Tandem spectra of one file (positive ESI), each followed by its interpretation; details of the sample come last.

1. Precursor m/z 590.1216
152.0595: 1.000
215.1378: 0.219
153.0593: 0.134
129.1053: 0.117
348.0719: 0.105
314.1351: 0.101
201.1281: 0.097
201.0904: 0.086
197.1297: 0.081 [C10H17N2O2+]
588.3373: 0.078
213.0882: 0.077
195.0750: 0.073
97.0320: 0.070
101.0744: 0.069
227.0634: 0.069
242.1455: 0.069
196.1423: 0.068
169.1349: 0.067 [C9H17N2O+]
229.1167: 0.067
214.1541: 0.067
147.0795: 0.062
143.1206: 0.061
329.1453: 0.061
213.1537: 0.057
130.0516: 0.056
188.0736: 0.056
443.2459: 0.054
352.1983: 0.054
Interpretation: Tentatively Nc1nc2c(ncn2C2OC(COP(=O)(O)OCC3OC(n4ccc(=O)[nH]c4=O)C(O)C3O)C(O)C2O)c(=O)[nH]1 or a related isomer (C19H24N7O13P, [M+H]+). Likely class: Purine nucleotides. Eluted at 138 s.
Candidates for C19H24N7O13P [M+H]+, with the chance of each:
- Nc1nc2c(ncn2C2OC(CO)C(OP(=O)(O)OCC3OC(n4ccc(=O)[nH]c4=O)C(O)C3O)C2O)c(=O)[nH]1, p=21%
- Nc1nc2c(ncn2C2OC(COP(=O)(O)OC3C(CO)OC(n4ccc(=O)[nH]c4=O)C3O)C(O)C2O)c(=O)[nH]1, p=12%
- N=c1nc(O)c2ncn(C3OC(COP(=O)(O)OC4C(O)C(CO)OC4n4ccc(O)nc4=O)C(O)C3O)c2[nH]1, p=9%
- Nc1nc2c(ncn2C2OC(COP(=O)(O)OCC3OC(n4ccc(=O)[nH]c4=O)C(O)C3O)C(O)C2O)c(=O)[nH]1, p=6%
- Nc1nc2c(ncn2C2OC(CO)C(OP(=O)(O)OC3C(CO)OC(n4ccc(=O)[nH]c4=O)C3O)C2O)c(=O)[nH]1, p=5%
- not listed, p=47%

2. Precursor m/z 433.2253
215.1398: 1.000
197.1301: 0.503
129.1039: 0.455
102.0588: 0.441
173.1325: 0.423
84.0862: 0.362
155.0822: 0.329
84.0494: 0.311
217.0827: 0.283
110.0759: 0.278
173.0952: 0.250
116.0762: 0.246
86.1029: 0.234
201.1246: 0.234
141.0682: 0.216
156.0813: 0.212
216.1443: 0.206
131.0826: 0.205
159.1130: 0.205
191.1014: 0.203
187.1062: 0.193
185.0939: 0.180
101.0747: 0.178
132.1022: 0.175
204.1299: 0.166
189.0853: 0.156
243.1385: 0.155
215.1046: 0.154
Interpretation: Small ions: 173.1325 C13H17+, 156.0813 C11H10N+, 155.0822 C7H11N2O2+. Eluted at 146 s.

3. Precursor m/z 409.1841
188.0717: 1.000 [C11H10NO2+]
146.0623: 0.409
189.0746: 0.151
144.0833: 0.133
110.0732: 0.125
84.0865: 0.103
120.0846: 0.100
159.0925: 0.099 [C10H11N2+]
129.1068: 0.077
116.0740: 0.071
187.1072: 0.069
205.1004: 0.069
156.0780: 0.062 [C6H10N3O2+]
136.0788: 0.058
160.0756: 0.052 [C10H10NO+]
118.0684: 0.050
127.0892: 0.050
166.0929: 0.048
102.0580: 0.048
84.0483: 0.048
187.0708: 0.043
130.0641: 0.043
132.0842: 0.043
175.1234: 0.042 [C11H15N2+]
126.0942: 0.034
155.0832: 0.034
173.0943: 0.032
212.1049: 0.032
Interpretation: Best ion formula, uncertain: C22H25N4O4+. Eluted at 139 s.

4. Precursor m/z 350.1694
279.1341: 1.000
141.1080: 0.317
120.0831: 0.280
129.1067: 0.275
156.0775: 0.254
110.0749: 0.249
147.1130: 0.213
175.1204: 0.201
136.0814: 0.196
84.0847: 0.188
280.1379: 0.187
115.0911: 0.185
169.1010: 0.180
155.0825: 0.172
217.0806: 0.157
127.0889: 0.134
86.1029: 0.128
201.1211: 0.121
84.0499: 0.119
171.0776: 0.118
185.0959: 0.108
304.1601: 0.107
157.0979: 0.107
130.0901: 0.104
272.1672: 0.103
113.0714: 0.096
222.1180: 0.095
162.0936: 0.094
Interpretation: Best ion formula, uncertain: C17H24N3O5+. Eluted at 145 s.

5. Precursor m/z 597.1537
136.0641: 1.000
348.0690: 0.222
250.0872: 0.218
188.0713: 0.190
266.1502: 0.186
244.1285: 0.184
216.0987: 0.167
152.0606: 0.160
169.1018: 0.152
97.0322: 0.150
137.0633: 0.143
195.0866: 0.142
159.0769: 0.137 [C6H11N2O3+]
156.0859: 0.122
237.1395: 0.119
187.0732: 0.114
185.1626: 0.113
413.1939: 0.111
268.1059: 0.108
110.0743: 0.105
223.1018: 0.103
356.1903: 0.103
205.1008: 0.101
147.0778: 0.100 [C5H11N2O3+]
462.1014: 0.099
337.1571: 0.096
187.1056: 0.095
253.1305: 0.095
Interpretation: Tentatively Nc1ncnc2c1ncn2C1OC(COP(=O)(O)OC2C(CO)OC(n3cnc4c(N)ncnc43)C2O)C(O)C1O or a related isomer (C20H25N10O10P, [M+H]+). Likely class: Purine nucleotides. Eluted at 143 s.
Candidates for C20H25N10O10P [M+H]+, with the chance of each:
- Nc1ncnc2c1ncn2C1OC(COP(=O)(O)OC2C(O)C(CO)OC2n2cnc3c(N)ncnc32)C(O)C1O, p=20%
- Nc1ncnc2c1ncn2C1OC(COP(=O)(O)OC2C(CO)OC(n3cnc4c(N)ncnc43)C2O)C(O)C1O, p=17%
- Nc1nc2c(ncn2C2OC(CO)C(O)C2OP(=O)(O)OCC2OC(n3cnc4c(N)ncnc43)CC2O)c(=O)[nH]1, p=5%
- Nc1ncnc2c1ncn2C1OC(COP(=O)(O)OCC2OC(n3cnc4c(N)ncnc43)C(O)C2O)C(O)C1O, p=3%
- not listed, p=55%

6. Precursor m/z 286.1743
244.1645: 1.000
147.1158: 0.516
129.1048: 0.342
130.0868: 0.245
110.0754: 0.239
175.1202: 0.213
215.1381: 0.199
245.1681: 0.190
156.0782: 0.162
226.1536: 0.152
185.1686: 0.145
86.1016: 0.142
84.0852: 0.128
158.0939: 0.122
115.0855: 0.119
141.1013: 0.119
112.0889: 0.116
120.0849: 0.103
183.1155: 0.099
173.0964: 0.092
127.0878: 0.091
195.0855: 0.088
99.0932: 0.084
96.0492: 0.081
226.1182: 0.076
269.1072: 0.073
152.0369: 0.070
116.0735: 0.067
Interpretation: Small ions: 130.0868 C6H12NO2+. Eluted at 141 s.

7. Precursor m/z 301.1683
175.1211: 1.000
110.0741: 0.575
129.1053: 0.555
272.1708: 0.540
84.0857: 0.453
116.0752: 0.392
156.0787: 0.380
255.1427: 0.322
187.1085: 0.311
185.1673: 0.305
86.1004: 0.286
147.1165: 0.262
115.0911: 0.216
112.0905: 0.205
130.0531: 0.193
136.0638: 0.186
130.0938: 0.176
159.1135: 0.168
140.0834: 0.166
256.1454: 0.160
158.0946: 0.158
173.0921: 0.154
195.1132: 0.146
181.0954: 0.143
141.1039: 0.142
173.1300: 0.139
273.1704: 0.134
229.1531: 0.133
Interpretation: Small ions: 159.1135 C7H15N2O2+. Eluted at 145 s.

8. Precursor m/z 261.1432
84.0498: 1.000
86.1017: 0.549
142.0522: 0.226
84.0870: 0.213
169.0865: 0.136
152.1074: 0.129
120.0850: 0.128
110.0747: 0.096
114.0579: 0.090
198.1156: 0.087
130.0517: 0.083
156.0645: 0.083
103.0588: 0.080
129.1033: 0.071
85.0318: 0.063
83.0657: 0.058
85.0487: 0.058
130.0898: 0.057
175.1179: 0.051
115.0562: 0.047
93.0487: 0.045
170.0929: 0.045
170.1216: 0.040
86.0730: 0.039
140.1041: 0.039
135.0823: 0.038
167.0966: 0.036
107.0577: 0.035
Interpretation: Best ion formula, uncertain: C11H21N2O5+. Some main peaks are unassigned, so the spectrum may be mixed. Eluted at 143 s.

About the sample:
Sample origin: Mus musculus
Acquired on: maXis 4G
This injection: treatment: taurocholic acid gavage; material: duodenum; extract: methanol-water (7:3)
Title: Bile acids gavage experiment
Keywords: bile acids, mice
